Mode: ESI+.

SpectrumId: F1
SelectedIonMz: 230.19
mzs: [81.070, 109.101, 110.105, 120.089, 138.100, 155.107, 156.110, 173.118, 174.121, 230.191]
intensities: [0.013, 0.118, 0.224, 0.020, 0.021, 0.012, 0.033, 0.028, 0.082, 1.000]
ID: Low-mass fragments fit 173.118 C9H17O3+, 109.101 C8H13+, 81.070 C6H9+. Elutes at 398 s.

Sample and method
Source given for the study: environmental samples
MS platform: Q Exactive
Material: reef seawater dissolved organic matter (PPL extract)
Extract: solid-phase extraction (PPL)
Setting: coral reef, Moorea
Dataset: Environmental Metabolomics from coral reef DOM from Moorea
